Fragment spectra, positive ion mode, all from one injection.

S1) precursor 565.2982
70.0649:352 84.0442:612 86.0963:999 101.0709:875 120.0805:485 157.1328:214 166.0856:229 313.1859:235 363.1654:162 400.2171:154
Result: C26H41N6O8+; most likely C26H40N6O8 as [M+H]+. No structure assigned. Class: Carboxylic acids and derivatives. A better scan would help confirm this. Elutes at 225 s.
Peak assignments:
- 70.0649 C4H8N+
- 84.0442 C4H6NO+
- 86.0963 C5H12N+
- 101.0709 C4H9N2O+
- 120.0805 C8H10N+
- 157.1328 C8H17N2O+
- 166.0856 C9H12NO2+
- 363.1654 C17H23N4O5+
- 400.2171 C17H30N5O6+

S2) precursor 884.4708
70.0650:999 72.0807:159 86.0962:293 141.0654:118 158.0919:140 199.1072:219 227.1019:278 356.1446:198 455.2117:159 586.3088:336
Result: C39H66N9O14+; most likely C39H65N9O14 as [M+H]+. No structure assigned. Class: Carboxylic acids and derivatives. Elutes at 260 s.
Peak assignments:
- 70.0650 C4H8N+
- 72.0807 C4H10N+
- 86.0962 C5H12N+
- 141.0654 C6H9N2O2+
- 158.0919 C6H12N3O2+
- 199.1072 C9H15N2O3+
- 227.1019 C10H15N2O4+

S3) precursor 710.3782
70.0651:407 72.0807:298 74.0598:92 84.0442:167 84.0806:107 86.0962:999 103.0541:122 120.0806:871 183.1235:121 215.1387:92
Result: Ranked ion formulas (unconfirmed): C42H52N3O7+, score 0.10. By mass alone: 120.0806 C8H10N+, 103.0541 C8H7+, 86.0962 C5H12N+, 84.0806 C5H10N+, 84.0442 C4H6NO+, 74.0598 C3H8NO+, 72.0807 C4H10N+, 70.0651 C4H8N+. Elutes at 278 s.

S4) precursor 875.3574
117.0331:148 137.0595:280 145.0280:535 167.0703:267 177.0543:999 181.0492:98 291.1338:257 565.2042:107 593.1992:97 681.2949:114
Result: By mass alone: 167.0703 C9H11O3+, 137.0595 C8H9O2+. Elutes at 320 s.

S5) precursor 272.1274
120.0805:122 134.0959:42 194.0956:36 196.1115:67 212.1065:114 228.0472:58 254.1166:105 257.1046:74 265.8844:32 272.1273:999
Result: Tentative composition C16H18NO3+. The call may need more than this one scan. Elutes at 329 s.
Peak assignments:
- 120.0805 C8H10N+
- 134.0959 C9H12N+
- 194.0956 C14H12N+ (C2H6O3 lost)
- 196.1115 C14H14N+ (C2H4O3 lost)
- 212.1065 C14H14NO+ (C2H4O2 lost)
- 254.1166 C16H16NO2+ (H2O lost)
- 257.1046 C15H15NO3+•
- 272.1273 precursor

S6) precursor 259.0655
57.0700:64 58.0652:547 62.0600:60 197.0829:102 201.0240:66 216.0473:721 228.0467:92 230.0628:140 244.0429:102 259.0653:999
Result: Ranked ion formulas (unconfirmed): C11H16ClN2OS+, score 0.38. By mass alone: 62.0600 C2H8NO+, 58.0652 C3H8N+, 57.0700 C4H9+. Elutes at 396 s.

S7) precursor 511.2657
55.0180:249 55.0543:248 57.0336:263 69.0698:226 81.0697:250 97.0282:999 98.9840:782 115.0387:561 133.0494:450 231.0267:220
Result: Ranked ion formulas (unconfirmed): C23H44O10P+, score 0.44; C28H40NaO7+, score 0.17. By mass alone: 133.0494 C5H9O4+, 115.0387 C5H7O3+, 97.0282 C5H5O2+, 81.0697 C6H9+, 69.0698 C5H9+, 57.0336 C3H5O+, 55.0543 C4H7+, 55.0180 C3H3O+. Elutes at 407 s.

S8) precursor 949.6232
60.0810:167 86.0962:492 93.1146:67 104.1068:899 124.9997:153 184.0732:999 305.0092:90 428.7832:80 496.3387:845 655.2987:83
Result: By mass alone: 104.1068 C5H14NO+, 86.0962 C5H12N+, 60.0810 C3H10N+. Elutes at 449 s.

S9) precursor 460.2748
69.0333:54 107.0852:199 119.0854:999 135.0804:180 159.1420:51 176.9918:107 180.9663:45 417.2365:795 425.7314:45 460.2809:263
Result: By mass alone: 135.0804 C9H11O+, 119.0854 C9H11+, 107.0852 C8H11+, 69.0333 C4H5O+. Elutes at 458 s.

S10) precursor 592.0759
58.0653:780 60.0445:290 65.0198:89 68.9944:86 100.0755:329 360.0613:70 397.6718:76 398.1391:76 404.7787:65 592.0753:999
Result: By mass alone: 100.0755 C5H10NO+, 60.0445 C2H6NO+, 58.0653 C3H8N+. Elutes at 472 s.

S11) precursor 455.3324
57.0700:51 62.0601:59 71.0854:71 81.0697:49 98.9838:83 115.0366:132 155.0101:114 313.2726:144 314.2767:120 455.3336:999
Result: C24H48NaO6+; most likely C24H48O6 as [M+Na]+. No structure assigned. Elutes at 490 s.
Peak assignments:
- 57.0700 C4H9+
- 71.0854 C5H11+
- 81.0697 C6H9+
- 115.0366 C3H8NaO3+
- 313.2726 C19H37O3+
- 455.3336 precursor
Possible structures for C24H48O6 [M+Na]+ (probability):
- 6% 3-(2,3-Dihydroxypropoxy)-2-hydroxypropyl stearate, CCCCCCCCCCCCCCCCCC(=O)OCC(O)COCC(O)CO
- 5% CCCCCCCCCCCCCCCCCC(=O)OC(CO)COCC(O)CO
- 4% CC(C)CCCCCCCCCCCCCCC(=O)OCC(O)COCC(O)CO
- 4% [2-(2,3-dihydroxypropoxy)-3-hydroxypropyl] octadecanoate, CCCCCCCCCCCCCCCCCC(=O)OCC(CO)OCC(O)CO
- 81% none of these

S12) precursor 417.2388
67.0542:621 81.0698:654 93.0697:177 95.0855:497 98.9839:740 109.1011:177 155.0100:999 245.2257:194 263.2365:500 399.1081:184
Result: Tentative composition C21H38O6P+. Elutes at 518 s.
Peak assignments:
- 67.0542 C5H7+
- 81.0698 C6H9+
- 93.0697 C7H9+
- 95.0855 C7H11+
- 98.9839 H4O4P+
- 109.1011 C8H13+
- 155.0100 C3H8O5P+
- 245.2257 C18H29+
- 263.2365 C18H31O+
Possible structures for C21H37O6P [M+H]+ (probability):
- 43% CPA(18:2(9Z,12Z)/0:0), CCCCCC=CCC=CCCCCCCCC(=O)OCC1COP(=O)(O)O1
- 57% none of these

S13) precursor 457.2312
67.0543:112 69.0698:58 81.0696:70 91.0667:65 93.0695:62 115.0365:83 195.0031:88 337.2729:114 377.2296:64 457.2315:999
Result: Tentative composition C21H39NaO7P+. Elutes at 519 s.
Peak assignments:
- 67.0543 C5H7+
- 69.0698 C5H9+
- 81.0696 C6H9+
- 93.0695 C7H9+
- 115.0365 C3H8NaO3+
- 195.0031 C3H9NaO6P+
- 457.2315 precursor

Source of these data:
Organism: Mus musculus
Acquired on: Q Exactive
Material: feces
Extract: 70% methanol
Study: BAAT knockout mouse metabolome
